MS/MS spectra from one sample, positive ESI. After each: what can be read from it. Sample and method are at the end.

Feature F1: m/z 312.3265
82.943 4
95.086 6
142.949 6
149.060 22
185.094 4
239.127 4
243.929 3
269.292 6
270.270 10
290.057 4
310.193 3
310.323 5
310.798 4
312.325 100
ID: Tentative composition C20H42NO+. This scan alone may not settle the call. Eluted at 8.3 min.

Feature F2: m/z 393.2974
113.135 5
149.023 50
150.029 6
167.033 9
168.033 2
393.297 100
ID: Tentative composition C24H41O4+. This scan alone may not settle the call. Eluted at 8.3 min.

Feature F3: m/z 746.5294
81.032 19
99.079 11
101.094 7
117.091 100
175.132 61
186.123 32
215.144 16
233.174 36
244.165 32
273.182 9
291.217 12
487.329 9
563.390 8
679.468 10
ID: Fragments with one fitting formula: 117.091 C6H13O2+. No formula scored well. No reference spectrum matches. Eluted at 8.3 min.

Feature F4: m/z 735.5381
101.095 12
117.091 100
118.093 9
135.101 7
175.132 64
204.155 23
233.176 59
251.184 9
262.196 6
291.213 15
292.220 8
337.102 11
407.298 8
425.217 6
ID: Fragments with one fitting formula: 135.101 C6H15O3+, 117.091 C6H13O2+. No formula scored well. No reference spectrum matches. Eluted at 8.3 min.

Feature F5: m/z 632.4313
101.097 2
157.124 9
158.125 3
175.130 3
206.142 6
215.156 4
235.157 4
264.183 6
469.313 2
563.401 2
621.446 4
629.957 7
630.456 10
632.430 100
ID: Tentative composition C33H63NO8P+. This scan alone may not settle the call. Eluted at 8.4 min.

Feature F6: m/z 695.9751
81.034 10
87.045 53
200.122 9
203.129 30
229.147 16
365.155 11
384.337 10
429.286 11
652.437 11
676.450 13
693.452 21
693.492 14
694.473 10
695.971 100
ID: Fragments with one fitting formula: 87.045 C4H7O2+, 81.034 C5H5O+. No formula scored well. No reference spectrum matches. Eluted at 8.4 min.

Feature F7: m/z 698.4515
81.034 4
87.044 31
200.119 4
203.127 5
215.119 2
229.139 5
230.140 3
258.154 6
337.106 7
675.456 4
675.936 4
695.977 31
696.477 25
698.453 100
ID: Fragments with one fitting formula: 87.044 C4H7O2+, 81.034 C5H5O+. No formula scored well. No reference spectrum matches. Eluted at 8.4 min.

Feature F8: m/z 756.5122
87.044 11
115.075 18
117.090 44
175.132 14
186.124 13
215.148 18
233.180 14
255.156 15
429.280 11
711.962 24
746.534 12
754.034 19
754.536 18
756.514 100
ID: Tentative composition C41H75NO9P+. This scan alone may not settle the call. Eluted at 8.4 min.

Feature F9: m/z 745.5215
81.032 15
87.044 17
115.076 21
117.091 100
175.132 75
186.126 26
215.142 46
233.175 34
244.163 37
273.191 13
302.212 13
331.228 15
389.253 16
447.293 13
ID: Fragments with one fitting formula: 117.091 C6H13O2+, 115.076 C6H11O2+, 87.044 C4H7O2+. No formula scored well. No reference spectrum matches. Eluted at 8.4 min.

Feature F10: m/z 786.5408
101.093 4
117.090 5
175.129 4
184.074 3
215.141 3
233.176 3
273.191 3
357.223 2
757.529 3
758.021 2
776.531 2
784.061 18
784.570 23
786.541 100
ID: Tentative composition C46H77NO7P+. This scan alone may not settle the call. Eluted at 8.5 min.

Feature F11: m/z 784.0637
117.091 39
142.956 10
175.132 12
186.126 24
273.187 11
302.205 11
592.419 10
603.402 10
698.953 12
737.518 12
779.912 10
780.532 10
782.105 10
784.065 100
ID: Fragments with one fitting formula: 117.091 C6H13O2+. No formula scored well. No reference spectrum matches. Eluted at 8.5 min.

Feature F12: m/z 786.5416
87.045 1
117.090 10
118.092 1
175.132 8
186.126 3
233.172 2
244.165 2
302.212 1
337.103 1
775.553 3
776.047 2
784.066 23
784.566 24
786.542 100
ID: Tentative composition C46H77NO7P+. This scan alone may not settle the call. Eluted at 8.5 min.

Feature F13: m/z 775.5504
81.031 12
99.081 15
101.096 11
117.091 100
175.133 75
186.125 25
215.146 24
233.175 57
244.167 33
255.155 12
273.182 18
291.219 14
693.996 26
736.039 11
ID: Fragments with one fitting formula: 117.091 C6H13O2+, 101.096 C6H13O+, 99.081 C6H11O+. No formula scored well. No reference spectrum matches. Eluted at 8.5 min.

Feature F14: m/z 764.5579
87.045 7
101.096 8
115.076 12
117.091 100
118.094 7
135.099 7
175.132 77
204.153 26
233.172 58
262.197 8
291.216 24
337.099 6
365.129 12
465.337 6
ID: A weak lead: PC 36:4, C44H80NO8P, [M+H-H2O]+. This scan alone may not settle the call. Eluted at 8.5 min.

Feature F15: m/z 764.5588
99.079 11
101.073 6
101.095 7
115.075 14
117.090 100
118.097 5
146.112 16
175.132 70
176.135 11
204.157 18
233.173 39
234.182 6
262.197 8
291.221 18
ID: Tentative composition C44H79NO7P+. This scan alone may not settle the call. Eluted at 8.5 min.

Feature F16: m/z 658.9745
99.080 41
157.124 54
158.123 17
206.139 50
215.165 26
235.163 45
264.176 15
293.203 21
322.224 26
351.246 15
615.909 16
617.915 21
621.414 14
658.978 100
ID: Fragments with one fitting formula: 99.080 C6H11O+. No formula scored well. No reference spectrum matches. Eluted at 8.5 min.

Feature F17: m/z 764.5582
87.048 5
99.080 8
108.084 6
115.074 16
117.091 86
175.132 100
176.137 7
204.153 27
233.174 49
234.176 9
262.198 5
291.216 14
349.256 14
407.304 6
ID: Tentative composition C44H79NO7P+. This scan alone may not settle the call. Eluted at 8.5 min.

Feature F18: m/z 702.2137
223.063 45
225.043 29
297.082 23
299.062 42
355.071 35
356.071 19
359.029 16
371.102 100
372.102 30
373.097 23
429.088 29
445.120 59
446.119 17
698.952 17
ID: Likely siloxane background ion. Eluted at 8.6 min.

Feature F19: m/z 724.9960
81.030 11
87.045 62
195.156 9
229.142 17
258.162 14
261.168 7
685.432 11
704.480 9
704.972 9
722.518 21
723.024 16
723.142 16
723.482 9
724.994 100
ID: Fragments with one fitting formula: 87.045 C4H7O2+. No formula scored well. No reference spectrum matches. Eluted at 8.6 min.

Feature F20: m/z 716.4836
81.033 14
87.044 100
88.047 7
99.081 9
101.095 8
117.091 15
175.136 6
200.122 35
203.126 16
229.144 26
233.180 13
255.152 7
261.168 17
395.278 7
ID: Fragments with one fitting formula: 117.091 C6H13O2+, 99.081 C6H11O+, 87.044 C4H7O2+. No formula scored well. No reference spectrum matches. Eluted at 8.6 min.

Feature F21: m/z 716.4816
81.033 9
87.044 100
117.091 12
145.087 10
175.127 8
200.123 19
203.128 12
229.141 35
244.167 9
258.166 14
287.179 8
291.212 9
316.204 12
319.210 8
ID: Fragments with one fitting formula: 117.091 C6H13O2+, 87.044 C4H7O2+. No formula scored well. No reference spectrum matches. Eluted at 8.6 min.

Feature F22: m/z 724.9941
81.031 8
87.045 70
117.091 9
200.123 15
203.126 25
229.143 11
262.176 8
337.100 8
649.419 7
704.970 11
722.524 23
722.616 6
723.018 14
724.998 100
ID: Fragments with one fitting formula: 117.091 C6H13O2+, 87.045 C4H7O2+. No formula scored well. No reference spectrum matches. Eluted at 8.6 min.

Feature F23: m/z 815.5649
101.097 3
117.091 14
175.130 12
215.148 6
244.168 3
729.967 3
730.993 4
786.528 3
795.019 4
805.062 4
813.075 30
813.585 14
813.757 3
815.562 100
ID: Fragments with one fitting formula: 117.091 C6H13O2+, 101.097 C6H13O+. No formula scored well. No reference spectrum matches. Eluted at 8.6 min.

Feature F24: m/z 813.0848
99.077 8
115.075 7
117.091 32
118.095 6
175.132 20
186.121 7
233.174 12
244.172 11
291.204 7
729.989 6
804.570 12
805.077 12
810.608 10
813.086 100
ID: Fragments with one fitting formula: 117.091 C6H13O2+, 115.075 C6H11O2+. No formula scored well. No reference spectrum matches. Eluted at 8.7 min.

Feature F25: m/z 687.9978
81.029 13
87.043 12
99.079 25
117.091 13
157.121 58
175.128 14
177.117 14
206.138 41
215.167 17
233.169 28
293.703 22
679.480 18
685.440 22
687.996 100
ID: Fragments with one fitting formula: 117.091 C6H13O2+, 87.043 C4H7O2+. No formula scored well. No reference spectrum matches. Eluted at 8.7 min.

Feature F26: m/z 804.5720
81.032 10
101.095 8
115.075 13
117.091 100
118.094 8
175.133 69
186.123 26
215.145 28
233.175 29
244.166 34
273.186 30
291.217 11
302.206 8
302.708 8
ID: Fragments with one fitting formula: 117.091 C6H13O2+. No formula scored well. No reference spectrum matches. Eluted at 8.7 min.

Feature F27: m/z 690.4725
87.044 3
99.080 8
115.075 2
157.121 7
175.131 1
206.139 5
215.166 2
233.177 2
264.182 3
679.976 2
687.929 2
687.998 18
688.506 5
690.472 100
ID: Fragments with one fitting formula: 99.080 C6H11O+, 87.044 C4H7O2+. No formula scored well. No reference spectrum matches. Eluted at 8.7 min.

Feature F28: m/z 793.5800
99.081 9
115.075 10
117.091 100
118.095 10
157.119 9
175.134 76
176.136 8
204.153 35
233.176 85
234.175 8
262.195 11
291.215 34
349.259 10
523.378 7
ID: Fragments with one fitting formula: 117.091 C6H13O2+, 115.075 C6H11O2+, 99.081 C6H11O+. No formula scored well. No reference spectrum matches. Eluted at 8.7 min.

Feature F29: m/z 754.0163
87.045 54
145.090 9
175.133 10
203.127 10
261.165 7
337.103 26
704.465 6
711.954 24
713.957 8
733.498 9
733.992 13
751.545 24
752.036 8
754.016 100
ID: Fragments with one fitting formula: 87.045 C4H7O2+. No formula scored well. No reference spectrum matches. Eluted at 8.7 min.

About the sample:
Mass spectrometer: maXis
Sample: run type: blank
Title: Danone fermentation study
Repository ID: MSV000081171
